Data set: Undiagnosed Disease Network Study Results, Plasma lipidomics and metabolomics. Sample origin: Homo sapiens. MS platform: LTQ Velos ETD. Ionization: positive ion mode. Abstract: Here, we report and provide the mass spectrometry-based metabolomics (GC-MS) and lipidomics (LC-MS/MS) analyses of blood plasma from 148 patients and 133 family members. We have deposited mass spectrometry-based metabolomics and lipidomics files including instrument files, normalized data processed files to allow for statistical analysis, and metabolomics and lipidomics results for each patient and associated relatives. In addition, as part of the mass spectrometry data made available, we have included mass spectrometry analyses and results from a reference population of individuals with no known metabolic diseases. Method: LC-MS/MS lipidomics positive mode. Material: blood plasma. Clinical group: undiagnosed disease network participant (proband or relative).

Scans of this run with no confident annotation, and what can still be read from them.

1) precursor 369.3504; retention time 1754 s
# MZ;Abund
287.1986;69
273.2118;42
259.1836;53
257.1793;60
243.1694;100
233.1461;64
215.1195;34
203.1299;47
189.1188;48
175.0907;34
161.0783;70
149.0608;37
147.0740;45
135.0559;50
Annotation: Composition C27H45+; not identified further. This scan alone may not settle the call. Much of the strong signal is not assigned to this ion.

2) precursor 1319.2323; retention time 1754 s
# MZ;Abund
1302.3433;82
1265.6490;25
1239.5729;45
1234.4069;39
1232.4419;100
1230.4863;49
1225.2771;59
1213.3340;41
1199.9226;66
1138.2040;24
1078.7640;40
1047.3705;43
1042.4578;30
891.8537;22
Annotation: Best ion formula, uncertain: C90H160NO4+. Another ion of the same compound would help confirm this. Much of the strong signal is not assigned to this ion.

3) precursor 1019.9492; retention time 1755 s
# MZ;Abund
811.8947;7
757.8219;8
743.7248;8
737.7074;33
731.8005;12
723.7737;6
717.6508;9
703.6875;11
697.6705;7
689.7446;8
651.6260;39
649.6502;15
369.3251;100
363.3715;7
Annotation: Best ion formula, uncertain: C72H123O2+. This scan alone may not settle the call. Much of the strong signal is not assigned to this ion.

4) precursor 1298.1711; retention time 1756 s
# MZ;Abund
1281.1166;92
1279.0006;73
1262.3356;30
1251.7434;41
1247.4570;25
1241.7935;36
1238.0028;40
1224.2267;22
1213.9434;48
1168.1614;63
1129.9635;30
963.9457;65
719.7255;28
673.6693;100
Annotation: Best ion formula, uncertain: C90H153O4+. Another ion of the same compound would help confirm this.

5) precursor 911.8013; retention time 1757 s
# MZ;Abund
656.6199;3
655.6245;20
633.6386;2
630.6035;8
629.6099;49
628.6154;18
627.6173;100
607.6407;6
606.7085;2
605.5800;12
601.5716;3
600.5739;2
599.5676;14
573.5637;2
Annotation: Composition C57H108NaO6+; not identified further. This scan alone may not settle the call.

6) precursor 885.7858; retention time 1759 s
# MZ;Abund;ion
657.6437;1;
630.6359;6;
629.5851;61;
607.5892;8;
602.5219;10;
601.5416;100;C36H73O6+
580.5583;2;
579.5411;11;
574.5963;1;
573.5084;8;C34H69O6+
Annotation: Likely formula C55H106O6 ([M+Na]+, ion C55H106NaO6+). This scan alone may not settle the call. Estimated probability 0.92.

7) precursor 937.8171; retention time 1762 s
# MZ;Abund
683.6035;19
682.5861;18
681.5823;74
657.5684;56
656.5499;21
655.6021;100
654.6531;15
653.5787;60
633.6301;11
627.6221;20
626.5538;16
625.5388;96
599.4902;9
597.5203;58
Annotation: Composition C59H110NaO6+; not identified further. This scan alone may not settle the call.

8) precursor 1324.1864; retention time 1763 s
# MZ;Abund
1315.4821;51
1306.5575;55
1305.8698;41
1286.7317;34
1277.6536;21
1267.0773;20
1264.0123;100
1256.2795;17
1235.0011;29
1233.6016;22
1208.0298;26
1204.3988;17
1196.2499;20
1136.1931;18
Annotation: Best ion formula, uncertain: C90H156NaO4+. Another ion of the same compound would help confirm this.
